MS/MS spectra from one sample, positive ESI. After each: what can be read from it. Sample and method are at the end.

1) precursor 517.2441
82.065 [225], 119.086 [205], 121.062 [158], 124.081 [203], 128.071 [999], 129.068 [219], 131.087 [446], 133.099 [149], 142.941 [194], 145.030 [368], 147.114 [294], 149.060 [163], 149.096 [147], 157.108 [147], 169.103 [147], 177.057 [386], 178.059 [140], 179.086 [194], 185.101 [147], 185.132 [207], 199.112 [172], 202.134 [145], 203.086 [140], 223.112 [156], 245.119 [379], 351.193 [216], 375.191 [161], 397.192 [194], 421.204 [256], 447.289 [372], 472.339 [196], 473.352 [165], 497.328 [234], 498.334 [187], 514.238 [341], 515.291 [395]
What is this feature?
Ion formula probably C28H37O9+. This scan alone may not settle the call. Some main peaks are unassigned, so the spectrum may be mixed. RT 3.2 min.

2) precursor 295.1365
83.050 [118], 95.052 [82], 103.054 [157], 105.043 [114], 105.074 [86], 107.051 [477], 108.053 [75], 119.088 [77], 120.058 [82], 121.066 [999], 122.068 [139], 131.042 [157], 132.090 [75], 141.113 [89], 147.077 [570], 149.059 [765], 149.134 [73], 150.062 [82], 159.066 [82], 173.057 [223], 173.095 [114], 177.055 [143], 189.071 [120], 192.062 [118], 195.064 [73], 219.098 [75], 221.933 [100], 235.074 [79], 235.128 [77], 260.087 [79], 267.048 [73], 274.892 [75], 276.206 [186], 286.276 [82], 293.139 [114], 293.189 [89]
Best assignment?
Fragments with one fitting formula: 147.077 C5H11N2O3+, 103.054 C8H7+. Formula: undetermined. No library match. RT 3.3 min.

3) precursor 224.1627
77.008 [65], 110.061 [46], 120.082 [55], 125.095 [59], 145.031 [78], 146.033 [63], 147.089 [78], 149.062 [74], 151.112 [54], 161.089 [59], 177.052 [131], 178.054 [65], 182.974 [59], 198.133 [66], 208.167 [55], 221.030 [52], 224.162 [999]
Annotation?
The ion is C11H23NNaO2+. This ion alone may not settle the call. RT 3.3 min.

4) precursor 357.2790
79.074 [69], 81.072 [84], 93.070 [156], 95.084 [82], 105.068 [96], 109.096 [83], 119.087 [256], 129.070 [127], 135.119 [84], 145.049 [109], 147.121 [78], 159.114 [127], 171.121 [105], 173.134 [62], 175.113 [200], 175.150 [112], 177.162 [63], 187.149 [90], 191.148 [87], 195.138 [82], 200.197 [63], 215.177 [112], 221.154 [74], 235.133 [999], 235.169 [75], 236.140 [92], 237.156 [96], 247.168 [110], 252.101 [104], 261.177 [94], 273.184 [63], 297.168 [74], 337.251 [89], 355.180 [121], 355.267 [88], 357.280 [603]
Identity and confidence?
Ion formula probably C24H37O2+. Some main peaks are unassigned, so the spectrum may be mixed. RT 3.1 min.

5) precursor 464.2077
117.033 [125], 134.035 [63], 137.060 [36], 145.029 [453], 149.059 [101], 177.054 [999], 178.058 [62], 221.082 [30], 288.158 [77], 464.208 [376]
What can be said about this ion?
Ion formula probably C27H30NO6+. RT 3.1 min.
Peak formulas, by exact mass: 464.208 = C27H30NO6+ precursor; 177.054 = C10H9O3+; 149.059 = C9H9O2+; 145.029 = C9H5O2+; 117.033 = C8H5O+

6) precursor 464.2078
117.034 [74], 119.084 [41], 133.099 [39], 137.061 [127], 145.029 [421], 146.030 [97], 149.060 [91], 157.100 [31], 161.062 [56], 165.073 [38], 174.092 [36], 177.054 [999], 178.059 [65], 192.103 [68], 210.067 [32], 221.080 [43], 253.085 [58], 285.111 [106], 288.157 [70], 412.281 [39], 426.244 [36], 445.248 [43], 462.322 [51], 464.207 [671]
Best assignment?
Ion formula probably C27H30NO6+. RT 3.1 min.
Peak formulas, by exact mass: 464.207 = C27H30NO6+ precursor; 192.103 = C11H14NO2+; 177.054 = C10H9O3+; 149.060 = C9H9O2+; 145.029 = C9H5O2+; 137.061 = C8H9O2+; 117.034 = C8H5O+

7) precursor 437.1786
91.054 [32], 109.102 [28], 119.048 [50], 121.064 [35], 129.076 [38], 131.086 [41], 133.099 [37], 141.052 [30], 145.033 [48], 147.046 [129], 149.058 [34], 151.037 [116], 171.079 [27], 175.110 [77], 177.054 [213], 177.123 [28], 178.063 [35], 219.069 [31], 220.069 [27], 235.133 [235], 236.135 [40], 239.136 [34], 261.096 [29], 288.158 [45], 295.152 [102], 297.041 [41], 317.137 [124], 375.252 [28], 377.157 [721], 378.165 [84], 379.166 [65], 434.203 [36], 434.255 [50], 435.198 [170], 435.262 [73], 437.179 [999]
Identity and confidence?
Ion formula probably C20H30NaO9+. RT 3.1 min.
Peak formulas, by exact mass: 437.179 = C20H30NaO9+ precursor; 378.165 = C18H27NaO7+•; 377.157 = C18H26NaO7+ (loss of C2H4O2); 317.137 = C16H22NaO5+; 295.152 = C14H24NaO5+; 235.133 = C14H19O3+; 175.110 = C10H16NaO+; 151.037 = C6H8NaO3+; 149.058 = C7H10NaO2+; 141.052 = C5H10NaO3+; 131.086 = C10H11+; 121.064 = C8H9O+; 119.048 = C6H8NaO+; 91.054 = C7H7+

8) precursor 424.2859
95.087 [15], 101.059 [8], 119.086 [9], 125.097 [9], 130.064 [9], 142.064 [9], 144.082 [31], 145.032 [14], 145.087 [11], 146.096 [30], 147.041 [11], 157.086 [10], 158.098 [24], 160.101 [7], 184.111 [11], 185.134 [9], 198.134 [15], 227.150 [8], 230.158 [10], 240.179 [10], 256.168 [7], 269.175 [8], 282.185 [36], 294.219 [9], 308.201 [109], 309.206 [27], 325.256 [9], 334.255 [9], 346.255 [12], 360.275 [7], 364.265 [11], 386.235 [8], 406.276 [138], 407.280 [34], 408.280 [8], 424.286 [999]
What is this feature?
Ion formula probably C27H38NO3+. This scan alone may not settle the call. RT 3.2 min.

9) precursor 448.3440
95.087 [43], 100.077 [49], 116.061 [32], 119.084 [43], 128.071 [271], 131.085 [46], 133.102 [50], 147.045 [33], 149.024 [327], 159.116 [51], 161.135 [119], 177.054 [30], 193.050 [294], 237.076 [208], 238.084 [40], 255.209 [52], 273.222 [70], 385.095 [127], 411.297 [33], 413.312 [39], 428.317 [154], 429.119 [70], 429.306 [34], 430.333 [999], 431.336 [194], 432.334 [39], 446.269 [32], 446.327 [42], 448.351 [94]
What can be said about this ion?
Ion formula probably C27H46NO4+. This scan alone may not settle the call. RT 3.2 min.
Peak formulas, by exact mass: 430.333 = C27H44NO3+ (loss of H2O); 273.222 = C19H29O+; 193.050 = C10H9O4+; 159.116 = C12H15+; 149.024 = C8H5O3+; 133.102 = C10H13+; 131.085 = C10H11+; 128.071 = C6H10NO2+; 95.087 = C7H11+

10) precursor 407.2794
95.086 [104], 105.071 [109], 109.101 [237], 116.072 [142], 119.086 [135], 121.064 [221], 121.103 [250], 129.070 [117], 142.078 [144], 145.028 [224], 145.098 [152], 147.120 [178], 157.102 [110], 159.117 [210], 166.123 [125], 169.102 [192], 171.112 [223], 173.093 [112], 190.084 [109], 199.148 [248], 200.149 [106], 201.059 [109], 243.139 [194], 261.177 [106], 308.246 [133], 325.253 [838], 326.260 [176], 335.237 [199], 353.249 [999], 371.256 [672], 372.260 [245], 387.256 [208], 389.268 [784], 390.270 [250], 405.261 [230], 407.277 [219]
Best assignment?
The ion is C24H39O5+. RT 3.2 min.

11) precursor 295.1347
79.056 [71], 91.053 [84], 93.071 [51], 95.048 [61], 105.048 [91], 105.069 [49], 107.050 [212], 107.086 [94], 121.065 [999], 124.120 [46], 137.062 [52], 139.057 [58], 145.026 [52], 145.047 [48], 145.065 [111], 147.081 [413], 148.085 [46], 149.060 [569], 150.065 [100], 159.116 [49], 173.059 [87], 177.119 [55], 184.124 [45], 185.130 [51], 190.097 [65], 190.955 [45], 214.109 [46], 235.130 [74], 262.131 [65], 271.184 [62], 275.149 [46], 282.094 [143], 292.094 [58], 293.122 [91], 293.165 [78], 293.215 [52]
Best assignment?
Fragments with one fitting formula: 121.065 C8H9O+, 107.050 C7H7O+. Formula: undetermined. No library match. RT 3.3 min.

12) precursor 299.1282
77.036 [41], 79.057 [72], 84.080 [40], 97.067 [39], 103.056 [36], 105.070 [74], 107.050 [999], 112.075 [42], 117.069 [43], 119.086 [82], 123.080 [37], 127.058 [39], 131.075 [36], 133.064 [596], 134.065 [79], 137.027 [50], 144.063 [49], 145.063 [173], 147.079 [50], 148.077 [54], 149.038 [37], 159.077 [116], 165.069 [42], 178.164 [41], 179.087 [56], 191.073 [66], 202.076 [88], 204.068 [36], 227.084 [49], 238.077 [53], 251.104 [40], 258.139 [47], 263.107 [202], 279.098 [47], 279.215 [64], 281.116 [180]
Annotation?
[M+H]+ of C18H18O4; a weak lead is Enterolactone, O=C1OCC(Cc2cccc(O)c2)C1Cc1cccc(O)c1 or something close to it. RT 3.1 min.
Peak formulas, by exact mass: 263.107 = C18H15O2+ (loss of 2 H2O); 133.064 = C9H9O+; 119.086 = C9H11+; 117.069 = C9H9+; 107.050 = C7H7O+; 105.070 = C8H9+
Structure candidates for C18H18O4 [M+H]+, most likely first: 0.26 Enterolactone, O=C1OCC(Cc2cccc(O)c2)C1Cc1cccc(O)c1; 0.13 3,4-bis[(4-hydroxyphenyl)methyl]oxolan-2-one, O=C1OCC(Cc2ccc(O)cc2)C1Cc1ccc(O)cc1; 0.04 O=C1OCC(Cc2ccccc2O)C1Cc1cccc(O)c1 (in silico); 0.57 something else

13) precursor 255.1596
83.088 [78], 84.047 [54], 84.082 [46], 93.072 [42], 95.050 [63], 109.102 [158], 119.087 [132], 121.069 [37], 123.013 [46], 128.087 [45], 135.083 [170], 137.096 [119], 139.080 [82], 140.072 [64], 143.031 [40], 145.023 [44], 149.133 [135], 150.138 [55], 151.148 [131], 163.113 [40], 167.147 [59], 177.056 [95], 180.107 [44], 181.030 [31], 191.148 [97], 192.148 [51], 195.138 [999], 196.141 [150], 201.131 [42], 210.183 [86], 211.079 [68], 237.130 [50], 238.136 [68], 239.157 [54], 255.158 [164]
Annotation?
Ion formula probably C14H23O4+. RT 3.3 min.
Peak formulas, by exact mass: 255.158 = C14H23O4+ precursor; 195.138 = C12H19O2+ (loss of C2H4O2); 151.148 = C11H19+; 149.133 = C11H17+; 137.096 = C9H13O+; 119.087 = C9H11+; 109.102 = C8H13+; 95.050 = C6H7O+

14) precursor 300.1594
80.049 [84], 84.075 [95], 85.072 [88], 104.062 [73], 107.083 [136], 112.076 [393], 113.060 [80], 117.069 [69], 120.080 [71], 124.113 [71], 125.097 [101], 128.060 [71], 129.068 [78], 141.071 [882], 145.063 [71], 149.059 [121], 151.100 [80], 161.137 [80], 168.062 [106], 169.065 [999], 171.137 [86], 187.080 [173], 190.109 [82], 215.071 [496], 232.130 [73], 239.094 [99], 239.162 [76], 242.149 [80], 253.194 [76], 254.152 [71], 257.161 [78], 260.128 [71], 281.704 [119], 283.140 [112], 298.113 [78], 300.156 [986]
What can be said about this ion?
Fragments with one fitting formula: 125.097 C8H13O+, 124.113 C8H14N+, 113.060 C6H9O2+, 112.076 C6H10NO+, 80.049 C5H6N+. Formula: undetermined. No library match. RT 3.3 min.

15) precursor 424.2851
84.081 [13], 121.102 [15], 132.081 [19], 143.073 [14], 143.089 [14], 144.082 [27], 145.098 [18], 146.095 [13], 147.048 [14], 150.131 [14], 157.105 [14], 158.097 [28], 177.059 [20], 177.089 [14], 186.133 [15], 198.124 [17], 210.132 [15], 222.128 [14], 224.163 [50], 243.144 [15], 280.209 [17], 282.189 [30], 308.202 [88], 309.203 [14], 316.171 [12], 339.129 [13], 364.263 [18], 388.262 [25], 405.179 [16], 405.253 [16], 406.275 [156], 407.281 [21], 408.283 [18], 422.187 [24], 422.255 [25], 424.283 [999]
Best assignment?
Precursor loses H2O to 406.275. Fragments with one fitting formula: 132.081 C9H10N+, 84.081 C5H10N+. Formula: undetermined. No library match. RT 3.2 min.

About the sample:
Organism: Homo sapiens
MS platform: maXis
Run details: method: RP C18 LC-MS/MS positive, maXis qTOF; extract: 90% ethanol; material: feces (swab extract)
Study: AMG 500 antibiotics 09222016
